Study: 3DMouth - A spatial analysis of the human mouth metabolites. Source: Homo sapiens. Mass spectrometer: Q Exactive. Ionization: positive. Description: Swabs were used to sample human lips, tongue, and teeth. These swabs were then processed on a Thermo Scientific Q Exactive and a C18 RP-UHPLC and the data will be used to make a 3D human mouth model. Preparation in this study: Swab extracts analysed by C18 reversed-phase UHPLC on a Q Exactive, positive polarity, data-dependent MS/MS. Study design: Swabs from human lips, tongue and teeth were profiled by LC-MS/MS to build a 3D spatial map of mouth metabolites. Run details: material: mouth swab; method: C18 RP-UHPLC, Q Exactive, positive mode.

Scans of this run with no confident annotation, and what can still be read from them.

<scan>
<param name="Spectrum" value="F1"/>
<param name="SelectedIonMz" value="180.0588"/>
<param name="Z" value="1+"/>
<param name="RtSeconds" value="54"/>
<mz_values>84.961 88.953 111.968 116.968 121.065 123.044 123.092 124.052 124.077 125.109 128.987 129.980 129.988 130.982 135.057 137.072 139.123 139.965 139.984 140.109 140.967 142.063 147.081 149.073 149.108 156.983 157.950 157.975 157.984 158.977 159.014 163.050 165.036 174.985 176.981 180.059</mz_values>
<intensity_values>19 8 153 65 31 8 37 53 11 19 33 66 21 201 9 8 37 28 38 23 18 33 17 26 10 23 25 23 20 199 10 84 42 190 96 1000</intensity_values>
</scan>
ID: No confident formula. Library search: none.

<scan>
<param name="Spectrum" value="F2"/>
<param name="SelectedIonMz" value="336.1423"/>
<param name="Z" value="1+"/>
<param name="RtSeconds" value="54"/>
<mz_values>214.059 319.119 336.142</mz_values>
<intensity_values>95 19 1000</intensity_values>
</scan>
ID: Ion formula probably C16H19N5NaO2+. Another ion of the same compound would help confirm this.
Assigned peaks: 214.059 C9H9N3NaO2+ loss of C7H10N2; 319.119 C16H16N4NaO2+ loss of NH3; 336.142 precursor

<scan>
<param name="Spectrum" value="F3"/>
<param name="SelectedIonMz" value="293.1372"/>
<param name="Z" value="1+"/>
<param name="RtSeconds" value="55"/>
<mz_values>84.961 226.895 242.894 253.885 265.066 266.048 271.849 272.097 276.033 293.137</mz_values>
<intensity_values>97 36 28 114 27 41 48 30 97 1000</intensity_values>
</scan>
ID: Ion formula C15H18N4NaO+; adduct and structure open. Another ion of the same compound would help confirm this.

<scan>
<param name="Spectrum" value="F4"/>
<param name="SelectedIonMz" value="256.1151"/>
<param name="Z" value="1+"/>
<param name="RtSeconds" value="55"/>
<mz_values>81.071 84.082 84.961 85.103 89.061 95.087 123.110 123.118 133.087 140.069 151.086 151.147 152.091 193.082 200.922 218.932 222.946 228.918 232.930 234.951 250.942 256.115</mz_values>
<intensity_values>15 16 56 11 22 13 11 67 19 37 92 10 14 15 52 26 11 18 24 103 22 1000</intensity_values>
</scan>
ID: Ion formula probably C10H19NNaO5+. This scan alone may not settle the call.

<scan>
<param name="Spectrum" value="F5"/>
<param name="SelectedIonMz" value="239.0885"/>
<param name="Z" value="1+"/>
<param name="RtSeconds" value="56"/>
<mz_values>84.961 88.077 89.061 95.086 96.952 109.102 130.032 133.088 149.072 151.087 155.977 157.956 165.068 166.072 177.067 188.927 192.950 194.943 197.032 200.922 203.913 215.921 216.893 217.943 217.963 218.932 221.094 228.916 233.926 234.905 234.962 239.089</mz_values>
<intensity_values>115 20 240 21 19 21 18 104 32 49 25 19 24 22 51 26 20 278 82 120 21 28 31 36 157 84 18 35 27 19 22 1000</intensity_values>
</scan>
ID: Ion formula probably C10H16NaO5+. Another ion of the same compound would help confirm this.

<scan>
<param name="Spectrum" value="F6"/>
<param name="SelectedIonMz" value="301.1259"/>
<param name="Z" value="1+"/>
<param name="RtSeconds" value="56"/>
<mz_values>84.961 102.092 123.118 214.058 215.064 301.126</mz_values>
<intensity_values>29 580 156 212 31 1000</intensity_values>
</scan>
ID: C13H18N4NaO3+; most likely C13H18N4O3 as [M+Na]+. No structure assigned. Another ion of the same compound would help confirm this.
Assigned peaks: 102.092 C5H12NO+ loss of C8H6N3NaO2; 214.058 C9H9N3NaO2+ loss of C4H9NO; 301.126 precursor

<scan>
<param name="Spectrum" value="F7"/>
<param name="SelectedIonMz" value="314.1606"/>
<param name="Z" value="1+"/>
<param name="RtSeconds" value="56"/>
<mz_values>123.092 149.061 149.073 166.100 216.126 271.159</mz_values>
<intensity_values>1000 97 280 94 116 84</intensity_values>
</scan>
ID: Ion formula probably C16H20N5O2+. This scan alone may not settle the call.
Assigned peaks: 123.092 C7H11N2+ loss of C9H9N3O2; 149.061 C9H9O2+ loss of C7H11N5

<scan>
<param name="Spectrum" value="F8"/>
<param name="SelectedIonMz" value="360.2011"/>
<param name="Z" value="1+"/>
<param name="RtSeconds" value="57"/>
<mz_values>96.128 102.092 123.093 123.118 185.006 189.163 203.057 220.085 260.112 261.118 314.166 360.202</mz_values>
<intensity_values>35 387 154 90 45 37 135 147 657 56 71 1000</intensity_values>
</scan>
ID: Ion formula probably C17H30NO7+. This scan alone may not settle the call.
Assigned peaks: 102.092 C5H12NO+; 123.118 C9H15+; 260.112 C11H18NO6+ loss of C6H12O; 360.202 precursor

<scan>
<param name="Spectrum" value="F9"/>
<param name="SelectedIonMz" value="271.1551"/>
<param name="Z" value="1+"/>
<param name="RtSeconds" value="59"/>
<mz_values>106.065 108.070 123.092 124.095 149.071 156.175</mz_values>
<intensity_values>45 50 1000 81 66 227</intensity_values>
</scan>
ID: Ion formula probably C15H19N4O+.
Possible structures for C15H18N4O [M+H]+ (probability): 1,3-bis(5-amino-2-methylphenyl)urea, Cc1ccc(N)cc1NC(=O)Nc1cc(N)ccc1C, p=45%; 1,3-bis(3-amino-4-methylphenyl)urea, Cc1ccc(NC(=O)Nc2ccc(C)c(N)c2)cc1N, p=5%; 1,3-bis(3-amino-2-methylphenyl)urea, Cc1c(N)cccc1NC(=O)Nc1cccc(N)c1C, p=3%; none of these, p=47%
Assigned peaks: 106.065 C7H8N+ loss of C8H11N3O; 123.092 C7H11N2+ loss of C8H8N2O; 149.071 C8H9N2O+ loss of C7H10N2

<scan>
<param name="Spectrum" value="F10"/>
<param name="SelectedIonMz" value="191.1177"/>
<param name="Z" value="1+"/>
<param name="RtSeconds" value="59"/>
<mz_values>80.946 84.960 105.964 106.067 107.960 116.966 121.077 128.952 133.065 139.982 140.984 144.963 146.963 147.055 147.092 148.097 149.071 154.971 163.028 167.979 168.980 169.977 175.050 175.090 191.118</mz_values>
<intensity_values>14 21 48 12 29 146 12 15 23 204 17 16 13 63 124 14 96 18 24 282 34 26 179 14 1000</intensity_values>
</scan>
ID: Ion formula probably C11H15N2O+. This scan alone may not settle the call.

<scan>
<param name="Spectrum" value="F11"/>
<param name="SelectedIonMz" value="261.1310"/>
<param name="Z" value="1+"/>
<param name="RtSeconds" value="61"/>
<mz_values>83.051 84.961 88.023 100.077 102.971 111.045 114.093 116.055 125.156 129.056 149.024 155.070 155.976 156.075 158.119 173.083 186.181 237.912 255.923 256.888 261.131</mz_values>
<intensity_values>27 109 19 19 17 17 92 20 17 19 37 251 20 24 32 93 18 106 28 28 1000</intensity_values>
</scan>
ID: Probably not a sample metabolite as such: magnesium adduct ion, MgC12H19N3O2+.

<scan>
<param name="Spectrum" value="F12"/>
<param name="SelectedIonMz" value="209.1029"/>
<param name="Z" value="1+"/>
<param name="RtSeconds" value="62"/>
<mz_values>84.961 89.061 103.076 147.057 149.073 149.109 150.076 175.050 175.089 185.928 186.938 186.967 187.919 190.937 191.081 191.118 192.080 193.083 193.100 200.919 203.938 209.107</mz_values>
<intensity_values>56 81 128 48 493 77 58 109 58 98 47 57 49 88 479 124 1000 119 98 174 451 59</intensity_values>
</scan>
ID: Ion formula C9H13N4O2+; adduct and structure open. This scan alone may not settle the call. Much of the strong signal is not assigned to this ion.

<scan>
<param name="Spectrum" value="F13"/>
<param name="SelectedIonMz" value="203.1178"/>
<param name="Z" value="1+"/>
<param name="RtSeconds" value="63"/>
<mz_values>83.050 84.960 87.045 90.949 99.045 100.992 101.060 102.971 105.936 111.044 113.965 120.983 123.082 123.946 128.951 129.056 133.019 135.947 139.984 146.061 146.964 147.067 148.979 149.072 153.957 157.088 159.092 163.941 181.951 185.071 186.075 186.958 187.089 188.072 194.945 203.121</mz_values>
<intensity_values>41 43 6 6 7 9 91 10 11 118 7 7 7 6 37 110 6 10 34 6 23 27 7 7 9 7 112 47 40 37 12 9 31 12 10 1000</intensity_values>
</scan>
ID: By mass alone: 159.092 C10H11N2+. Often a marker: 159.092 (tryptophan immonium); isomers are possible. No confident formula. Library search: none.

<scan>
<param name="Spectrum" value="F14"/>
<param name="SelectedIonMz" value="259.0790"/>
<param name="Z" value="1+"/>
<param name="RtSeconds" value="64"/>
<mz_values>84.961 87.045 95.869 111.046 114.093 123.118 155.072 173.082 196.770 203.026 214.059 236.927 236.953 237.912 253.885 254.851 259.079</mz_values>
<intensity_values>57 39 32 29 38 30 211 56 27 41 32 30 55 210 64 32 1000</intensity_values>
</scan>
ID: Ion formula probably C9H16NaO7+. Another ion of the same compound would help confirm this.

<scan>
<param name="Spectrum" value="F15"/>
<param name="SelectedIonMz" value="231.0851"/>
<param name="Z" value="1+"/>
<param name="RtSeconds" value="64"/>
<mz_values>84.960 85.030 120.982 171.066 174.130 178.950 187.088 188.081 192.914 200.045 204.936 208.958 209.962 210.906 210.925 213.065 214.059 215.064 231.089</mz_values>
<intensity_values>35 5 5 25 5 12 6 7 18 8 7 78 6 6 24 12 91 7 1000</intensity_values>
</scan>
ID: Precursor loses NH3 to 214.059, C2H4O2 to 171.066. No confident formula. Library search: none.

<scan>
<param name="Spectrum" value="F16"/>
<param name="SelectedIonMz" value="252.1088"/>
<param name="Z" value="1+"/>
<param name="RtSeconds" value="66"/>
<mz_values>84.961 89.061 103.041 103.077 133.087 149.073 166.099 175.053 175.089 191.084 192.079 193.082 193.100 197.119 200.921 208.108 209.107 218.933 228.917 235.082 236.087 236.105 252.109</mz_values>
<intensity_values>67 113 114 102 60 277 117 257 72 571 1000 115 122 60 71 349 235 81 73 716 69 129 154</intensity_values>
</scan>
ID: Ion formula probably C10H14N5O3+. This scan alone may not settle the call. Much of the strong signal is not assigned to this ion.
